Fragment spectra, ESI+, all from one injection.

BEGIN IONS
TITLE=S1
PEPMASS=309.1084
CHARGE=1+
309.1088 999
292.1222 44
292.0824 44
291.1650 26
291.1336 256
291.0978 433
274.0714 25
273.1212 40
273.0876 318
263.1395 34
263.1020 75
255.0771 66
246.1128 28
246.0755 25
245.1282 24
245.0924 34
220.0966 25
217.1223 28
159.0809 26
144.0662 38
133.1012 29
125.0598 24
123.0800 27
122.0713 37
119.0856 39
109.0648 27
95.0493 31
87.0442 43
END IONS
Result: Likely formula C14H16N2O6 ([M+H]+, ion C14H17N2O6+). Confidence 0.84. Observed at 84 s.
Annotated peaks: 87.0442 C4H7O2+; 95.0493 C6H7O+; 109.0648 C7H9O+; 119.0856 C9H11+ (loss of C5H6N2O6); 123.0800 C8H11O+ (loss of C6H6N2O5); 125.0598 C7H9O2+ (loss of C7H8N2O4); 133.1012 C10H13+ (loss of C4H4N2O6); 144.0662 C6H10NO3+ (loss of C8H7NO3); 159.0809 C11H11O+ (loss of C3H6N2O5); 220.0966 C12H14NO3+ (loss of C2H3NO3); 245.0924 C13H13N2O3+ (loss of CH2O2 + H2O); 246.0755 C13H12NO4+ (loss of CH5NO2); 255.0771 C14H11N2O3+ (loss of 3 H2O); 263.1020 C13H15N2O4+ (loss of CH2O2); 273.0876 C14H13N2O4+ (loss of 2 H2O); 274.0714 C14H12NO5+ (loss of H2O + NH3); 291.0978 C14H15N2O5+ (loss of H2O); 292.0824 C14H14NO6+ (loss of NH3); 309.1088 C14H17N2O6+ (precursor)

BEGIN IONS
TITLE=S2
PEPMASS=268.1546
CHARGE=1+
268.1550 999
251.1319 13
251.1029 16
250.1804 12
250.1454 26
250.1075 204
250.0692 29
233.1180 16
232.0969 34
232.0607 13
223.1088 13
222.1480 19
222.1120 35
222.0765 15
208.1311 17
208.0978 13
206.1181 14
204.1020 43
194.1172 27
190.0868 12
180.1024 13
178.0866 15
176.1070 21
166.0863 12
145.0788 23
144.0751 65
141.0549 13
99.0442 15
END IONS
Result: Ion formula C14H22NO4+; adduct and structure open. A better scan would help confirm this. Observed at 107 s.

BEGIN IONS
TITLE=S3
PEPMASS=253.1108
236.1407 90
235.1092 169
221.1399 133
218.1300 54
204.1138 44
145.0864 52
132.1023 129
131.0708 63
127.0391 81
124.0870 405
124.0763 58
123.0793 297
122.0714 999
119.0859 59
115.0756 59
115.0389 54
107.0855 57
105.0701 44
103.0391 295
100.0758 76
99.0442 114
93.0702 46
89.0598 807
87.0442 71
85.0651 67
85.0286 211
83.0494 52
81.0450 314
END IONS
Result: Low-mass fragments fit 145.0864 C7H13O3+, 131.0708 C6H11O3+, 124.0870 C6H10N3+, 124.0763 C7H10NO+, 122.0714 C6H8N3+, 119.0859 C9H11+, 115.0756 C6H11O2+, 107.0855 C8H11+, 103.0391 C4H7O3+, 100.0758 C5H10NO+, 89.0598 C4H9O2+, 87.0442 C4H7O2+, 85.0651 C5H9O+, 83.0494 C5H7O+, 81.0450 C4H5N2+. Commonly read as 89.0598 (polyethylene glycol unit), though other structures fit. Observed at 57 s.

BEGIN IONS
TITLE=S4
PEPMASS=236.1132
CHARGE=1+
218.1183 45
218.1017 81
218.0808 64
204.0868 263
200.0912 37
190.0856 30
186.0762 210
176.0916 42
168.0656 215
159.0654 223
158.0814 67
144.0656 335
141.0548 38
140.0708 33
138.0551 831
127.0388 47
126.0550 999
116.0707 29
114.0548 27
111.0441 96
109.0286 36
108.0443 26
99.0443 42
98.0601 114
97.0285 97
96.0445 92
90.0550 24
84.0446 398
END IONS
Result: Likely Methyl 2-acetamido-2-deoxy-glucopyranoside, COC1OC(CO)C(O)C(O)C1NC(C)=O or a close isomer (C9H17NO6, [M+H]+). Confidence 0.81. Observed at 54 s.
Ranked candidates for C9H17NO6 [M+H]+: Methyl 2-acetamido-2-deoxy-glucopyranoside, COC1OC(CO)C(O)C(O)C1NC(C)=O, p=29%; COC1OC(CO)C(O)C(NC(C)=O)C1O, p=4%; COC1OC(C(O)CO)C(O)C1NC(C)=O, p=3%; something else, p=64%
Annotated peaks: 84.0446 C4H6NO+ (loss of C5H12O5); 96.0445 C5H6NO+ (loss of C4H12O5); 97.0285 C5H5O2+ (loss of C4H13NO4); 98.0601 C5H8NO+ (loss of C4H10O5); 99.0443 C5H7O2+ (loss of C4H11NO4); 111.0441 C6H7O2+ (loss of C3H11NO4); 126.0550 C6H8NO2+ (loss of C3H10O4); 127.0388 C6H7O3+ (loss of C3H11NO3); 138.0551 C7H8NO2+ (loss of C2H10O4); 144.0656 C6H10NO3+ (loss of C3H8O3); 158.0814 C7H12NO3+ (loss of C2H6O3); 159.0654 C7H11O4+ (loss of C2H7NO2); 168.0656 C8H10NO3+ (loss of CH8O3); 176.0916 C7H14NO4+ (loss of C2H4O2); 186.0762 C8H12NO4+ (loss of CH6O2); 204.0868 C8H14NO5+ (loss of CH4O); 218.1017 C9H16NO5+ (loss of H2O)

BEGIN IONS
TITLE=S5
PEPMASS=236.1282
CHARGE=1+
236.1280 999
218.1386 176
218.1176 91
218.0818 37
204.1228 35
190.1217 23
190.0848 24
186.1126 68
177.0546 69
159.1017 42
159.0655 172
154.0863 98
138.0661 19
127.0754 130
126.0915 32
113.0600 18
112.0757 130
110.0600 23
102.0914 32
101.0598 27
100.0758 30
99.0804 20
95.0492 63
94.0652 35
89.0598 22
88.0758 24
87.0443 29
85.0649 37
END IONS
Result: Ion formula probably C13H18NO3+. Confidence 0.82. Observed at 82 s.
Annotated peaks: 85.0649 C5H9O+ (loss of C8H9NO2); 87.0443 C4H7O2+ (loss of C9H11NO); 88.0758 C4H10NO+ (loss of C9H8O2); 94.0652 C6H8N+ (loss of C7H10O3); 95.0492 C6H7O+ (loss of C7H11NO2); 99.0804 C6H11O+ (loss of C7H7NO2); 100.0758 C5H10NO+ (loss of C8H8O2); 101.0598 C5H9O2+ (loss of C8H9NO); 102.0914 C5H12NO+ (loss of C8H6O2); 110.0600 C6H8NO+ (loss of C7H10O2); 112.0757 C6H10NO+ (loss of C7H8O2); 113.0600 C6H9O2+ (loss of C7H9NO); 126.0915 C7H12NO+ (loss of C6H6O2); 127.0754 C7H11O2+ (loss of C6H7NO); 154.0863 C8H12NO2+ (loss of C5H6O); 159.1017 C8H15O3+ (loss of C5H3N); 177.0546 C10H9O3+ (loss of C3H9N); 186.1126 C9H16NO3+ (loss of C4H2); 218.1176 C13H16NO2+ (loss of H2O); 236.1280 C13H18NO3+ (precursor)

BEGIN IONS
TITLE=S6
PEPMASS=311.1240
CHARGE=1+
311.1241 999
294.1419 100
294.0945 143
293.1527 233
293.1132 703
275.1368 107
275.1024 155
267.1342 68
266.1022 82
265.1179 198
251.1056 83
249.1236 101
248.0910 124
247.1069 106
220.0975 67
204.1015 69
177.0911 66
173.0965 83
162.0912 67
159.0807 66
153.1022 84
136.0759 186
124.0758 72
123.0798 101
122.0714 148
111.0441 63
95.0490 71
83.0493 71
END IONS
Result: Likely formula C14H18N2O6 ([M+H]+, ion C14H19N2O6+). Confidence 0.72. Observed at 102 s.
Annotated peaks: 83.0493 C5H7O+; 95.0490 C6H7O+; 111.0441 C6H7O2+; 123.0798 C8H11O+ (loss of C6H8N2O5); 124.0758 C7H10NO+ (loss of C7H9NO5); 136.0759 C8H10NO+ (loss of C6H9NO5); 153.1022 C8H13N2O+ (loss of C6H6O5); 159.0807 C11H11O+ (loss of C3H8N2O5); 162.0912 C10H12NO+ (loss of C4H7NO5); 173.0965 C12H13O+ (loss of C2H6N2O5); 177.0911 C11H13O2+ (loss of C3H6N2O4); 204.1015 C12H14NO2+ (loss of C2H5NO4); 220.0975 C12H14NO3+ (loss of C2H5NO3); 248.0910 C13H14NO4+ (loss of CH5NO2); 249.1236 C13H17N2O3+ (loss of CH2O3); 265.1179 C13H17N2O4+ (loss of CH2O2); 266.1022 C13H16NO5+ (loss of CH3NO); 267.1342 C13H19N2O4+ (loss of CO2); 275.1024 C14H15N2O4+ (loss of 2 H2O); 293.1132 C14H17N2O5+ (loss of H2O); 311.1241 C14H19N2O6+ (precursor)

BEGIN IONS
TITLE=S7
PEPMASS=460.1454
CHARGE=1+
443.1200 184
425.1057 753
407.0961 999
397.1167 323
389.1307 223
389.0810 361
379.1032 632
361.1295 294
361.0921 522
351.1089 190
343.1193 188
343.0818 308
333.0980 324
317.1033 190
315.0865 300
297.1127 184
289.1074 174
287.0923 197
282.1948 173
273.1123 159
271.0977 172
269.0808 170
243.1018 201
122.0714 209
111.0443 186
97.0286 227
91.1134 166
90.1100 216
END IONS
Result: Ion formula C19H26NO12+; adduct and structure open. A better scan would help confirm this. Confidence 0.90. Observed at 111 s.
Annotated peaks: 97.0286 C5H5O2+; 111.0443 C6H7O2+; 243.1018 C15H15O3+; 269.0808 C16H13O4+ (loss of C3H13NO8); 271.0977 C16H15O4+ (loss of C3H11NO8); 273.1123 C16H17O4+ (loss of C3H9NO8); 287.0923 C16H15O5+ (loss of C3H11NO7); 289.1074 C16H17O5+ (loss of C3H9NO7); 297.1127 C18H17O4+ (loss of CH9NO8); 315.0865 C17H15O6+ (loss of C2H11NO6); 317.1033 C17H17O6+ (loss of C2H9NO6); 333.0980 C17H17O7+ (loss of C2H9NO5); 343.0818 C18H15O7+ (loss of CH11NO5); 361.0921 C18H17O8+ (loss of CH9NO4); 379.1032 C18H19O9+ (loss of CH7NO3); 389.1307 C16H23NO10+•; 443.1200 C19H23O12+ (loss of NH3)

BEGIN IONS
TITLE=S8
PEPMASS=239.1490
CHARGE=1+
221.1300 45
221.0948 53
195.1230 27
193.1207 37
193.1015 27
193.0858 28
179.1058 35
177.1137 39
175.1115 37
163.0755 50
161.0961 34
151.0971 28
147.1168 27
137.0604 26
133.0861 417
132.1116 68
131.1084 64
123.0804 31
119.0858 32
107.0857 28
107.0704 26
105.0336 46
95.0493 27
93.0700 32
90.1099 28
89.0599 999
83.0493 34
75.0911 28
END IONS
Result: [M+H]+ of C10H22O6, probably pentaethylene glycol, OCCOCCOCCOCCOCCO. Confidence 0.80. Observed at 73 s.
Ranked candidates for C10H22O6 [M+H]+: pentaethylene glycol, OCCOCCOCCOCCOCCO, p=80%; something else, p=20%
Annotated peaks: 89.0599 C4H9O2+ (piece *CCOCCO); 105.0336 C7H5O+ (loss of C3H18O5); 133.0861 C6H13O3+ (piece *CCOCCOCCO)

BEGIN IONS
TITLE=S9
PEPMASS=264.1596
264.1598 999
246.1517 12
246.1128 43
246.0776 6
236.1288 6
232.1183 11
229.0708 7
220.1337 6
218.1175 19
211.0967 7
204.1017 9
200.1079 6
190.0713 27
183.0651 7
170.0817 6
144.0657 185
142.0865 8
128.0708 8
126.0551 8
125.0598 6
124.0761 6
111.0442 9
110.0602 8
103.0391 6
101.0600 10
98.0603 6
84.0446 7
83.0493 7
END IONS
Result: Ion formula probably C15H22NO3+. Confidence 0.76. Observed at 81 s.
Annotated peaks: 101.0600 C5H9O2+ (loss of C10H13NO); 110.0602 C6H8NO+ (loss of C9H14O2); 111.0442 C6H7O2+ (loss of C9H15NO); 126.0551 C6H8NO2+ (loss of C9H14O); 128.0708 C6H10NO2+ (loss of C9H12O); 142.0865 C7H12NO2+ (loss of C8H10O); 144.0657 C6H10NO3+ (loss of C9H12); 204.1017 C12H14NO2+ (loss of C3H8O); 218.1175 C13H16NO2+ (loss of C2H6O); 264.1598 C15H22NO3+ (precursor)

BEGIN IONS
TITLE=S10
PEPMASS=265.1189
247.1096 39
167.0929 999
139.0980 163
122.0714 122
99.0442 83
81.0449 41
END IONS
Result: Ion formula C13H17N2O4+; adduct and structure open. A better scan would help confirm this. Observed at 73 s.

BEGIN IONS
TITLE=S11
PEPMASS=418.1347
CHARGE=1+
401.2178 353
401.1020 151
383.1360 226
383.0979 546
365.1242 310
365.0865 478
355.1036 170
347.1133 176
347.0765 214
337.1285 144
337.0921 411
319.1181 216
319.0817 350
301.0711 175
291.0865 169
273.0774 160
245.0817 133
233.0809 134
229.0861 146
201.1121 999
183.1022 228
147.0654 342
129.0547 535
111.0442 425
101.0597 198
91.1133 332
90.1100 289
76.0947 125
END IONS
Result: Likely formula C17H20O11 ([M+NH4]+, ion C17H24NO11+). Confidence 0.89. Observed at 108 s.
Annotated peaks: 101.0597 C5H9O2+; 111.0442 C6H7O2+; 129.0547 C6H9O3+; 147.0654 C6H11O4+; 183.1022 C10H15O3+; 201.1121 C10H17O4+; 229.0861 C14H13O3+ (loss of C3H11NO8); 233.0809 C13H13O4+ (loss of C4H11NO7); 245.0817 C14H13O4+ (loss of C3H11NO7); 291.0865 C15H15O6+ (loss of C2H9NO5); 301.0711 C16H13O6+ (loss of CH11NO5); 319.0817 C16H15O7+ (loss of CH9NO4); 337.0921 C16H17O8+ (loss of CH7NO3); 347.0765 C17H15O8+ (loss of H9NO3); 355.1036 C16H19O9+ (loss of CH5NO2); 365.0865 C17H17O9+ (loss of 2 H2O + NH3); 383.0979 C17H19O10+ (loss of H2O + NH3)

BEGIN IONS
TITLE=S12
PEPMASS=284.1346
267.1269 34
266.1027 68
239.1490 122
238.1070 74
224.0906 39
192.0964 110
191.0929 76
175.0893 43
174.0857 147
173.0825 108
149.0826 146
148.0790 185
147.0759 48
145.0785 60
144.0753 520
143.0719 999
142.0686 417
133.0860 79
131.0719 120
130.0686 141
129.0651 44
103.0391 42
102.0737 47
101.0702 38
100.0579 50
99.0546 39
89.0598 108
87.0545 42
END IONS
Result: Ion formula probably C10H22NO8+. A better scan would help confirm this. Observed at 95 s.

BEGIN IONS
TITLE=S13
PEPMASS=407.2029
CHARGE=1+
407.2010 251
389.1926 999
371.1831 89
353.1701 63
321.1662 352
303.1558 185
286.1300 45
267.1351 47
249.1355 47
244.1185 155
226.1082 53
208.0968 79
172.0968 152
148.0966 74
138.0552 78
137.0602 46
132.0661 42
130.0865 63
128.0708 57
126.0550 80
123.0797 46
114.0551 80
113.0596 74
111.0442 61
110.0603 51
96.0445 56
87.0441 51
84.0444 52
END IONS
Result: Precursor loses H2O to 389.1926. Tentative formulas, best first: C17H31N2O9+ (score 0.84, explains 96%). If right, neutral C17H30N2O9, [M+H]+. Assuming C17H31N2O9+: assigned ions: 389.1926 C17H29N2O8+, 353.1701 C17H25N2O6+, 321.1662 C13H25N2O7+, 303.1558 C13H23N2O6+, 244.1185 C11H18NO5+, 226.1082 C11H16NO4+, 208.0968 C11H14NO3+, 172.0968 C8H14NO3+, 148.0966 C6H14NO3+, 138.0552 C7H8NO2+, 137.0602 C8H9O2+, 132.0661 C5H10NO3+, 130.0865 C6H12NO2+, 128.0708 C6H10NO2+, 126.0550 C6H8NO2+, 123.0797 C8H11O+, 114.0551 C5H8NO2+, 113.0596 C6H9O2+, 111.0442 C6H7O2+, 110.0603 C6H8NO+, 96.0445 C5H6NO+, 87.0441 C4H7O2+, 84.0444 C4H6NO+. Observed at 55 s.

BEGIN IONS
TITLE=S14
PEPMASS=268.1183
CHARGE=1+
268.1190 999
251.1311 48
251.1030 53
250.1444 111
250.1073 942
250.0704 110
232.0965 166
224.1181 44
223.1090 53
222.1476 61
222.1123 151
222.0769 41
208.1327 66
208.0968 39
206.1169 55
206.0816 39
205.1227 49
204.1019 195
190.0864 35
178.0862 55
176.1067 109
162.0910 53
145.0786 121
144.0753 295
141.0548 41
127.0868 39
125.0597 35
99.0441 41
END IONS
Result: Likely formula C13H17NO5 ([M+H]+, ion C13H18NO5+). Confidence 0.90. Observed at 111 s.
Annotated peaks: 99.0441 C5H7O2+ (loss of C8H11NO3); 141.0548 C7H9O3+ (loss of C6H9NO2); 162.0910 C10H12NO+ (loss of C3H6O4); 176.1067 C11H14NO+ (loss of C2H4O4); 178.0862 C10H12NO2+ (loss of C3H6O3); 204.1019 C12H14NO2+ (loss of CH2O2 + H2O); 206.0816 C11H12NO3+ (loss of C2H6O2); 206.1169 C12H16NO2+ (loss of CH2O3); 208.0968 C11H14NO3+ (loss of C2H4O2); 222.0769 C11H12NO4+ (loss of C2H6O); 222.1123 C12H16NO3+ (loss of CH2O2); 232.0965 C13H14NO3+ (loss of 2 H2O); 250.1073 C13H16NO4+ (loss of H2O); 268.1190 C13H18NO5+ (precursor)

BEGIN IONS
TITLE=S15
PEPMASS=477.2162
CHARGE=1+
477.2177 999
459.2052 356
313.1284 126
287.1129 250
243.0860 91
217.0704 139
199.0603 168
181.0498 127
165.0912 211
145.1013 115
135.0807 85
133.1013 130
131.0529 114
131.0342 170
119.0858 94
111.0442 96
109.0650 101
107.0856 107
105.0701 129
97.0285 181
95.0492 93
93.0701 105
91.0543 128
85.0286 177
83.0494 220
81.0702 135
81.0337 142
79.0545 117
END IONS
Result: Precursor loses H2O to 459.2052. Tentative formulas, best first: C22H39O7P2+ (score 0.72, explains 96%); C22H37O9S+ (score 0.11, explains 100%). If right, neutral C22H38O7P2, [M+H]+. Assuming C22H39O7P2+: main product ions: 459.2052 C22H37O6P2+, 181.0498 C9H9O4+, 165.0912 C10H13O2+, 145.1013 C11H13+, 135.0807 C9H11O+, 133.1013 C10H13+, 131.0342 C5H7O4+, 119.0858 C9H11+, 111.0442 C6H7O2+, 109.0650 C7H9O+, 107.0856 C8H11+, 105.0701 C8H9+, 97.0285 C5H5O2+, 95.0492 C6H7O+, 93.0701 C7H9+, 91.0543 C7H7+, 85.0286 C4H5O2+, 83.0494 C5H7O+, 81.0702 C6H9+, 81.0337 C5H5O+, 79.0545 C6H7+. Observed at 58 s.

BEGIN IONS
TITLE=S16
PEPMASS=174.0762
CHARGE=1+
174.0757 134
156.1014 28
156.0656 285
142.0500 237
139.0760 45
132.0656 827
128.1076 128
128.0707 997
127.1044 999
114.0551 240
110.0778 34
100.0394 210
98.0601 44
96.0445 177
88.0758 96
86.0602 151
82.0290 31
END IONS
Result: Likely formula C7H11NO4 ([M+H]+, ion C7H12NO4+). Confidence 0.97. Observed at 88 s.
Annotated peaks: 86.0602 C4H8NO+ (loss of C3H4O3); 88.0758 C4H10NO+ (loss of C3H2O3); 96.0445 C5H6NO+ (loss of C2H6O3); 98.0601 C5H8NO+ (loss of C2H4O3); 100.0394 C4H6NO2+ (loss of C3H6O2); 114.0551 C5H8NO2+ (loss of C2H4O2); 128.0707 C6H10NO2+ (loss of CH2O2); 132.0656 C5H10NO3+ (loss of C2H2O); 142.0500 C6H8NO3+ (loss of CH4O); 156.0656 C7H10NO3+ (loss of H2O); 174.0757 C7H12NO4+ (precursor)

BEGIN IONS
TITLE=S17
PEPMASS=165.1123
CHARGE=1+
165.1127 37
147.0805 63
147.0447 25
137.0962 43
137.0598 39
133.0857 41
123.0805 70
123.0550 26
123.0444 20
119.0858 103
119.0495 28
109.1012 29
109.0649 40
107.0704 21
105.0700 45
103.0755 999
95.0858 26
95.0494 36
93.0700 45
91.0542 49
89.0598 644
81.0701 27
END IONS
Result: [M+H]+ of C7H16O4; a weak lead is Triethylene glycol monomethyl ether, COCCOCCOCCO or something close to it. Confidence 0.51. Observed at 114 s.
Ranked candidates for C7H16O4 [M+H]+: Triethylene glycol monomethyl ether, COCCOCCOCCO, p=10%; something else, p=90%
Annotated peaks: 89.0598 C4H9O2+ (loss of C3H8O2); 93.0700 C7H9+ (loss of H8O4); 103.0755 C5H11O2+ (loss of C2H6O2); 133.0857 C6H13O3+ (loss of CH4O); 165.1127 C7H17O4+ (precursor)

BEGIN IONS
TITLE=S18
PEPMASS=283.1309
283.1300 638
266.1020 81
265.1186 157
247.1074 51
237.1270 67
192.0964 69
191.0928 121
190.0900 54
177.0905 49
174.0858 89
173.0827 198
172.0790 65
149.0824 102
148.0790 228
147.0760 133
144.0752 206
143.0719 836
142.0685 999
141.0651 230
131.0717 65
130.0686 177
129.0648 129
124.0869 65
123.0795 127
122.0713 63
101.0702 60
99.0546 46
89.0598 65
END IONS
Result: Ion formula probably C16H20NaO3+. Another ion of the same compound would help confirm this. Much of the strong signal is not assigned to this ion. Observed at 91 s.

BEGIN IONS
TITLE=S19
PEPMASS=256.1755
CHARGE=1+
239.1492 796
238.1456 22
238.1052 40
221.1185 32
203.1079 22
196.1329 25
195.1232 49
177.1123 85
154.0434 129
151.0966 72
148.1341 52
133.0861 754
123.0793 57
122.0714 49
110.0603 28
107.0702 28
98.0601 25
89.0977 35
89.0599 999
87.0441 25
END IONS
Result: [M+NH4]+ of C10H22O6, probably pentaethylene glycol, OCCOCCOCCOCCOCCO. Class: Organooxygen compounds. Confidence 0.90. Observed at 102 s.
Ranked candidates for C10H22O6 [M+NH4]+: pentaethylene glycol, OCCOCCOCCOCCOCCO, p=90%; something else, p=10%
Annotated peaks: 89.0599 C4H9O2+ (piece *CCOCCO); 133.0861 C6H13O3+ (piece *CCOCCOCCO); 151.0966 C6H15O4+ (piece *OCCOCCOCCO); 177.1123 C8H17O4+ (piece *CCOCCOCCOCCO); 195.1232 C8H19O5+ (piece *OCCOCCOCCOCCO); 239.1492 C10H23O6+ (loss of NH3)

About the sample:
Source given for the study: environmental samples
Acquired on: Q Exactive
Study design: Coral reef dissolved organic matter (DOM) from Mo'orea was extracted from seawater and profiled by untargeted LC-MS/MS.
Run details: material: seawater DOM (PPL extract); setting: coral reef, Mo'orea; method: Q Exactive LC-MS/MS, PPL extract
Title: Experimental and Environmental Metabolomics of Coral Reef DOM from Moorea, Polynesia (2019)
